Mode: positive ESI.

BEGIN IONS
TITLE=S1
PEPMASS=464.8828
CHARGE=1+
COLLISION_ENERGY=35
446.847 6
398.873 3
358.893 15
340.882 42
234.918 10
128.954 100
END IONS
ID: Likely inorganic or metal-containing ion. (p = 0.80). Observed at 24.8 min.

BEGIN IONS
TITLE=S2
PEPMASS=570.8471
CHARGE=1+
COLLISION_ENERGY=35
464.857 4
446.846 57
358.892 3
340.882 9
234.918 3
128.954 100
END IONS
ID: Likely inorganic or metal-containing ion. (p = 0.80). Observed at 24.9 min.

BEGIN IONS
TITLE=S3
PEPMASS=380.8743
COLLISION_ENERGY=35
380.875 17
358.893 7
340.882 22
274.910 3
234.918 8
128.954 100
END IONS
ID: Likely inorganic or metal-containing ion. (p = 0.80) The spectrum may be mixed. Observed at 24.9 min.

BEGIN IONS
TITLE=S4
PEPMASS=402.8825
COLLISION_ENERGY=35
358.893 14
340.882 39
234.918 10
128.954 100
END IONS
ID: Likely inorganic or metal-containing ion. (p = 0.80). Observed at 24.9 min.

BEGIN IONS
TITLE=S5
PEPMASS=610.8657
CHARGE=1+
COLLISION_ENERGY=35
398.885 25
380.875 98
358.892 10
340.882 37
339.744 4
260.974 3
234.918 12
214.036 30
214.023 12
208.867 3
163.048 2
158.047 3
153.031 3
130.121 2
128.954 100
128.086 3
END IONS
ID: Likely inorganic or metal-containing ion. (p = 0.80). Observed at 24.9 min.

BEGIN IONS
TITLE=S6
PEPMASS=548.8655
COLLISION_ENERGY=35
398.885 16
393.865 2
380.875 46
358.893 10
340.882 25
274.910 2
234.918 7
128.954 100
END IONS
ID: Likely inorganic or metal-containing ion. (p = 0.80). Observed at 24.9 min.

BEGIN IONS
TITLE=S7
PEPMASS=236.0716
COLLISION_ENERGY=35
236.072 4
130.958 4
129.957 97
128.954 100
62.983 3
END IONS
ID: Likely inorganic or metal-containing ion. (p = 0.80). Observed at 24.9 min.

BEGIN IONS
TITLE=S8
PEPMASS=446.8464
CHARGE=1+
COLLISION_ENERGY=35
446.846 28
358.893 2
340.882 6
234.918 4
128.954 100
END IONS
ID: Likely inorganic or metal-containing ion. (p = 0.80). Observed at 24.9 min.

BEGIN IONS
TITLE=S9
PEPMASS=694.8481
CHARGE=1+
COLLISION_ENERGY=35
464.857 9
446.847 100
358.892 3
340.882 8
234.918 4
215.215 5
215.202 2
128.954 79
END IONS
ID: Likely inorganic or metal-containing ion. (p = 0.80). Observed at 24.9 min.

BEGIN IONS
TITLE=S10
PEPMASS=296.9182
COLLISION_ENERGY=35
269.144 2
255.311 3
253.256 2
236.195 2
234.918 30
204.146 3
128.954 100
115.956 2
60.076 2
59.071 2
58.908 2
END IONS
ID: Likely inorganic or metal-containing ion. This scan alone may not settle the call. (p = 0.78). Observed at 24.9 min.

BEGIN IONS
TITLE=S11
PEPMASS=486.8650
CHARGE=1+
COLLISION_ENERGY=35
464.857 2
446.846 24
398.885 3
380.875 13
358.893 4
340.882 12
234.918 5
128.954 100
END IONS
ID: Likely inorganic or metal-containing ion. (p = 0.80). Observed at 24.9 min.

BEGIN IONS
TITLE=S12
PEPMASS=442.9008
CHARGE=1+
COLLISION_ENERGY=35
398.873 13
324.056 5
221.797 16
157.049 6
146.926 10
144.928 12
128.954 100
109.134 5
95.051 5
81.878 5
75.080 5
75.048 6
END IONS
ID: Likely inorganic or metal-containing ion. (p = 0.80). Observed at 25.0 min.

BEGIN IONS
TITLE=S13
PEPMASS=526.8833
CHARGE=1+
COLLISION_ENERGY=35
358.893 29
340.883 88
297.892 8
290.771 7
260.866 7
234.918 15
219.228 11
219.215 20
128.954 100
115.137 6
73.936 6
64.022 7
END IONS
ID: Likely inorganic or metal-containing ion. (p = 0.80). Observed at 25.0 min.

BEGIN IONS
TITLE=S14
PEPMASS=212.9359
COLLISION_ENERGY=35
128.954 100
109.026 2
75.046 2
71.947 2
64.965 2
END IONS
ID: Likely inorganic or metal-containing ion. (p = 0.65). Observed at 25.0 min.

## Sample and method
Acquired on: Q Exactive
Dose: 90 nM
Setting: Puget Sound seawater, 8 m depth, summer
Method: HILIC positive mode DDA
Material: marine particulate matter on filter
Latitude and longitude as deposited: 48.15 N, 123.01 W
Time: 6 hours
Treatment: 13C7,15N-labelled homarine
Title: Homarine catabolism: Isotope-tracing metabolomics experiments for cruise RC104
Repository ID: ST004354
